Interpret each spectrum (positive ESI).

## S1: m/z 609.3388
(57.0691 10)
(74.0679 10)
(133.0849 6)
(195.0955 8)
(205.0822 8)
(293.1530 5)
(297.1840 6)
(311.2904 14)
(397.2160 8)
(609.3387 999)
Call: Ion formula probably C34H50NaO8+. A better scan would help confirm this. Observed at 544 s.

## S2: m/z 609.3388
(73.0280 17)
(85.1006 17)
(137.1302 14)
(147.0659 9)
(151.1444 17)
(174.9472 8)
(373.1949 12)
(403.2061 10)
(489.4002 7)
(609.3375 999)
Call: Ion formula probably C34H50NaO8+. A better scan would help confirm this. Observed at 546 s.

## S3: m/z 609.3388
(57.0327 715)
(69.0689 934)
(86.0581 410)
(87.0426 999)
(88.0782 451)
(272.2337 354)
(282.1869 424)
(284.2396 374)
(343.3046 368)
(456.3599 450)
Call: Ion formula probably C34H50NaO8+. A better scan would help confirm this. Observed at 546 s.

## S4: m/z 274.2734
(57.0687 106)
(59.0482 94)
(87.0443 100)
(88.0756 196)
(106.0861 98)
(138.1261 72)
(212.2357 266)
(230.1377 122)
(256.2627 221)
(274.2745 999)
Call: The ion is C16H36NO2+. (p = 0.99). Observed at 542 s.
Peak assignments: 59.0482 C3H7O+; 87.0443 C4H7O2+ (loss of C12H29N); 88.0756 C4H10NO+ (loss of C12H26O); 106.0861 C4H12NO2+ (loss of C12H24); 256.2627 C16H34NO+ (loss of H2O); 274.2745 C16H36NO2+ (precursor)

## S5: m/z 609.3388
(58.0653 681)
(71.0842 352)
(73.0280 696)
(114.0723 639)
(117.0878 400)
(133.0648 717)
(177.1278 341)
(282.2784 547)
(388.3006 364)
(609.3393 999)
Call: Ion formula probably C34H50NaO8+. A better scan would help confirm this. Observed at 545 s.

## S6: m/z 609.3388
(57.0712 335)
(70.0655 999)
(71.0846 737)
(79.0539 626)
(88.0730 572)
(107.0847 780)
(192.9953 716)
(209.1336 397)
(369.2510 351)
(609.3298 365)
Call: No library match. No formula scored well. Small ions: 107.0847 C8H11+, 79.0539 C6H7+, 71.0846 C5H11+, 70.0655 C4H8N+. Observed at 541 s.

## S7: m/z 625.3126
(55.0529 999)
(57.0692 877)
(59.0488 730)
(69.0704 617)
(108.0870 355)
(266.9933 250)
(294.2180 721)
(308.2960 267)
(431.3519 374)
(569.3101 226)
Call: Ion formula probably C34H50KO8+. Another ion of the same compound would help confirm this. (p = 0.58). Observed at 543 s.
Peak assignments: 57.0692 C4H9+; 59.0488 C3H7O+; 69.0704 C5H9+; 294.2180 C18H30O3+•; 431.3519 C28H47O3+ (loss of C6H3KO5)

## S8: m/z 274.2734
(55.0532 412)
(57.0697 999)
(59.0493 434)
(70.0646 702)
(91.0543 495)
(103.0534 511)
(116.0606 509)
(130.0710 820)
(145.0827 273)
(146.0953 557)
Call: Ion formula probably C16H36NO2+. Observed at 546 s.

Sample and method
Sample origin: Tunicata
Instrument: 6545 Q-TOF LC/MS
Preparation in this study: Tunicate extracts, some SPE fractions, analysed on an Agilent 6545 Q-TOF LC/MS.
Method: Agilent 6545 Q-TOF LC/MS
Material: tunicate
Dataset: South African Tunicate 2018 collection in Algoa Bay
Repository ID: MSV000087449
